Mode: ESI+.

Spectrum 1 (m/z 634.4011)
89.0589 9 C4H9O2+
90.0608 1
115.0750 51 C6H11O2+
116.0791 8
131.0879 2
133.0845 13 C6H13O3+
134.0907 2
159.1045 2
177.1095 5
221.1320 2 C17H17+
222.1359 1
247.1522 4 C12H23O5+
255.0963 1
263.1380 1
291.1812 2
319.1126 2
337.1014 4
408.9934 1
420.0483 1
452.2040 2
481.2512 1
548.3325 1
617.2939 1
617.3708 20 C28H57O14+ (NH3 lost)
618.3724 7
619.3608 1
632.2905 2
634.3995 100 C28H60NO14+ precursor
Interpretation: Composition C28H60NO14+; not identified further. This scan alone may not settle the call. Elutes at 3.7 min.

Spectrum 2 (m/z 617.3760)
89.0600 19 C4H9O2+
115.0747 100 C6H11O2+
116.0764 15
117.0879 3
124.0670 3
133.0885 4
150.0651 3
167.0867 3
177.1028 5
203.1376 5
221.0547 3
221.1343 7
222.1145 3
247.1524 3
261.8265 3
291.1796 3
303.1776 4 C15H27O6+
309.1900 6 C14H29O7+
315.1305 4
318.0310 3
319.0168 3
319.0665 4
324.2014 4
328.2231 4
337.1007 9
448.2713 3
469.3323 4
617.3768 16 C28H57O14+ precursor
Interpretation: Tentative composition C28H57O14+. Another ion of the same compound would help confirm this. Elutes at 3.7 min.

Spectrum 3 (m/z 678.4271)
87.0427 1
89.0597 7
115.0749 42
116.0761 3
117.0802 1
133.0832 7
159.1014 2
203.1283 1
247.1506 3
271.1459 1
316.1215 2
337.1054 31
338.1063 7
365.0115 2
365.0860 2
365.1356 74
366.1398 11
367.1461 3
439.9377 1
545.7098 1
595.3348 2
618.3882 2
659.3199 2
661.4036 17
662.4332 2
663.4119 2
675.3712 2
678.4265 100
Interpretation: Tentative composition C30H64NO15+. Another ion of the same compound would help confirm this. Elutes at 3.7 min.

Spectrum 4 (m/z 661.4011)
89.0593 18 C4H9O2+
115.0749 100 C6H11O2+
116.0757 12
130.0706 4
133.0870 39
149.0586 5 C9H9O2+
177.1140 6
207.0607 4
221.0183 4
221.1372 8 C10H21O5+
235.1560 4
247.1584 10
306.1992 4
309.1895 8 C14H29O7+
323.1782 4
334.0409 4
337.1091 12
351.1371 5
369.1995 5
397.2386 5
459.2704 4
466.1793 4
485.7016 4
559.0019 4
563.1240 5
568.8221 4
640.3499 4
661.4031 27 C30H61O15+ precursor
Interpretation: C30H61O15+; most likely C30H60O15 as [M+H]+. No structure assigned. This scan alone may not settle the call. Elutes at 3.7 min.
Candidates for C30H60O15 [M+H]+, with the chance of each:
C1COCCOCCOCCOCCOCCOCCOCCOCCOCCOCCOCCOCCOCCOCCO1, p=0.23
CC1(C)OCC(COCCOCCOCCOCCOCCOCCOCCOCCOCCOCCOCCOCCO)O1, p=0.10
C1CCOCCOCCOCCOCCOCCOCCOOCCOCCOCCOCCOCCOCCOCCOC1, p=0.10
CC(C)(C)OC(=O)COCCOCCOCCOCCOCCOCCOCCOCCOCCOCCOCCOCCO, p=0.05
C=COCCOCCOCCOCCOCCOCCOCCOCCOCCOCCOCCOCCOCCOCCO, p=0.03
other, p=0.49

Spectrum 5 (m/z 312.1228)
93.0710 5
105.0336 10 C7H5O+
107.0499 32
118.0774 5
121.0676 9
123.0784 6
132.0789 6
133.0989 7
135.1129 5
146.0572 7
148.0574 7
149.0584 100 C9H9O2+
160.0768 8
183.1356 5
188.0688 8
191.1054 11 C12H15O2+
197.1283 11
200.1519 5
206.0799 35 C11H12NO3+
207.0806 9
215.1783 9
279.2342 7
293.0168 6
293.1913 6
295.2216 11
302.0350 5
306.3461 6
312.1223 22 C18H18NO4+ precursor
Interpretation: C18H18NO4+; most likely C18H17NO4 as [M+H]+. No structure assigned. Elutes at 3.7 min.

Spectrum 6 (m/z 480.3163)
120.0796 2
127.0731 1
163.0413 1
211.9658 1
247.1406 1
251.1565 2
291.1801 1
328.3071 1
367.9825 1
380.3344 5 C24H46NS+ (C3O4 lost)
381.3372 2
382.2726 2
382.3459 100 C27H44N+ (H2O4S lost)
383.3503 33
384.3297 2
384.3641 2
385.7950 1
400.3569 18 C27H46NO+ (SO3 lost)
401.3595 6
409.2036 1
429.2999 1
466.3065 2
477.2776 2
478.2900 2
480.3137 98 C27H46NO4S+ precursor
Interpretation: C27H46NO4S+; most likely C27H45NO4S as [M+H]+. No structure assigned. Likely class: Steroids and steroid derivatives. Elutes at 3.7 min.

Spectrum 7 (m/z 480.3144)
84.0502 1
159.0973 1
251.1583 1
328.2964 1
380.2609 1
380.3311 5 C27H42N+ (H4O4S lost)
381.3382 2
382.3470 58 C27H44N+ (H2O4S lost)
383.3493 18
384.3508 2
400.3578 16 C27H46NO+ (SO3 lost)
401.3616 7
402.3632 2
407.0485 1
472.7346 1
477.2649 3
477.7454 1
478.2920 1
480.3138 100 C27H46NO4S+ precursor
Interpretation: C27H46NO4S+; most likely C27H45NO4S as [M+H]+. No structure assigned. Likely class: Steroids and steroid derivatives. Elutes at 3.7 min.

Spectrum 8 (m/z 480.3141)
178.0941 1
210.1209 2
233.1496 1
251.1594 2
251.1841 1
326.2921 2
380.3317 90
381.3348 27
382.3473 56 C27H44N+ (H2O4S lost)
383.2979 1
383.3478 18
384.3553 4
398.3386 5 C27H44NO+ (H2O3S lost)
399.3544 2
400.3547 19 C27H46NO+ (SO3 lost)
401.3084 1
401.3615 7
409.0425 1
411.2632 1
443.3242 1
445.3071 1
468.2685 1
477.2215 1
477.2656 12
478.1986 1
478.2987 28
478.3504 2
480.3144 100 C27H46NO4S+ precursor
Interpretation: C27H46NO4S+; most likely C27H45NO4S as [M+H]+. No structure assigned. Likely class: Steroids and steroid derivatives. This scan alone may not settle the call. Elutes at 3.8 min.

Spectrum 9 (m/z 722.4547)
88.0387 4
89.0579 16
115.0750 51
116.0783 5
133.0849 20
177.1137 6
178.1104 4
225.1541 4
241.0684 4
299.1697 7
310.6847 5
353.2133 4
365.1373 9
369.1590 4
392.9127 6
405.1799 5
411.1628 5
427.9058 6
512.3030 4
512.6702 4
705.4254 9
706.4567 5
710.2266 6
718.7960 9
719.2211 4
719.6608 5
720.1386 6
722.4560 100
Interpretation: Mass differences fit NH3 to 705.4254. Small ions: 115.0750 C6H11O2+, 88.0387 C3H6NO2+. Elutes at 3.8 min.

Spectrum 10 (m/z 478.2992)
124.1109 1
167.1027 1
360.1457 1
366.2294 1
380.3305 100 C27H42N+ (H2O4S lost)
381.3360 29
382.3451 18 C27H44N+ (O4S lost)
383.3511 4
398.3417 18 C27H44NO+ (SO3 lost)
399.3420 3
400.3594 4
401.3607 1
407.0535 1
443.2749 1
446.7995 1
459.2139 1
459.6815 1
476.1866 1
478.2982 63 C27H44NO4S+ precursor
Interpretation: Tentative composition C27H44NO4S+. Elutes at 3.8 min.

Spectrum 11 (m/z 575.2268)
123.1219 1
185.1256 1
261.1093 40 C13H18NaO4+
262.1138 5
263.1139 1
318.1051 1
337.0087 1
337.1039 100 C18H18NaO5+
337.1562 1
338.1051 21
339.1140 1
365.0939 2
365.1364 5
366.1430 2
435.2372 1
495.3035 1
515.2100 1
570.7076 1
Interpretation: Tentative composition C31H36NaO9+. Elutes at 3.8 min.

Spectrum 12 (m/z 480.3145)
380.3302 1
382.3470 100 C27H44N+ (H2O4S lost)
383.3505 29
384.3548 4
400.3569 3
480.3137 18 C27H46NO4S+ precursor
Interpretation: C27H46NO4S+; most likely C27H45NO4S as [M+H]+. No structure assigned. Likely class: Steroids and steroid derivatives. Elutes at 3.8 min.

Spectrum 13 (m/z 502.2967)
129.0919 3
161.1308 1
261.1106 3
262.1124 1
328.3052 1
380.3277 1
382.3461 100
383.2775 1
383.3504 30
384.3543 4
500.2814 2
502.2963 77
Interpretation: Tentative composition C27H45NNaO4S+. Another ion of the same compound would help confirm this. Elutes at 3.8 min.

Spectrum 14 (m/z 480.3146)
382.3466 100 C27H44N+ (H2O4S lost)
383.3501 30
384.3538 3
400.3576 1
480.3145 29 C27H46NO4S+ precursor
Interpretation: C27H46NO4S+; most likely C27H45NO4S as [M+H]+. No structure assigned. Elutes at 3.8 min.

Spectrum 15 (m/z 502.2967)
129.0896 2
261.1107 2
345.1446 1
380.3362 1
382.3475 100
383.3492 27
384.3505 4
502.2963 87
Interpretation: Tentative composition C27H45NNaO4S+. Another ion of the same compound would help confirm this. Elutes at 3.8 min.

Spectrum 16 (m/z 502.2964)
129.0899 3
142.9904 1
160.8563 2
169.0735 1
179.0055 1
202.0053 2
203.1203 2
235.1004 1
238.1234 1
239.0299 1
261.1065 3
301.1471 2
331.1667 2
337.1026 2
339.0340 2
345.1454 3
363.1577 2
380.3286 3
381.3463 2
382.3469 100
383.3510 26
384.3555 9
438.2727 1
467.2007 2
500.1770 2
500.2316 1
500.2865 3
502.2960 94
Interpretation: Tentative composition C27H45NNaO4S+. Another ion of the same compound would help confirm this. Elutes at 3.8 min.

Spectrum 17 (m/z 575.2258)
261.0703 1
261.1093 42 C13H18NaO4+
262.1133 5
263.1157 1
337.1042 100
338.1093 15
339.1144 1
365.1393 2
573.3162 1
Interpretation: Tentative composition C31H36NaO9+. Elutes at 3.9 min.

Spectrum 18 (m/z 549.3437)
136.1115 1
164.0715 2
170.0958 1
180.1022 2
197.1092 2
211.1202 2
212.1262 2
225.1366 6
226.1393 4
227.1517 5
233.0780 2
241.1681 6 C16H21N2+
261.1085 2
269.1354 2
271.1444 4 C16H19N2O2+
299.1293 2
299.1746 55 C18H23N2O2+
300.1819 74 C18H24N2O2+•
301.1857 19
302.1903 2
337.1026 8
424.2572 13 C25H34N3O3+
425.1867 2
425.2664 15 C27H37O4+
426.2710 5
515.2011 2
547.3328 6
549.3442 100 C32H45N4O4+ precursor
Interpretation: C32H45N4O4+; most likely C32H44N4O4 as [M+H]+. No structure assigned. This scan alone may not settle the call. Elutes at 3.9 min.

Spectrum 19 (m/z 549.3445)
102.0653 3 C3H8N3O+
197.1017 3 C8H13N4O2+
225.1366 9
226.1467 4
227.1534 4 C15H19N2+
233.0772 2
234.0805 2
241.1747 3
242.1708 3
255.1852 3 C17H23N2+
261.1074 5
271.1418 4 C16H19N2O2+
285.1614 5 C22H21+
299.1722 48
300.1420 4
300.1825 71 C18H24N2O2+•
301.1843 18
337.1083 22
339.1113 2
424.2583 11 C25H34N3O3+
425.2650 18
426.2833 4
449.2609 2
456.2943 2
547.2951 4
547.3349 4
547.3666 4
549.3411 100 C32H45N4O4+ precursor
Interpretation: Tentative composition C32H45N4O4+. This scan alone may not settle the call. Elutes at 3.9 min.

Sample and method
Sample origin: Homo sapiens
Mass spectrometer: maXis
Run details: material: feces
Dataset: Danone fermentation study
MassIVE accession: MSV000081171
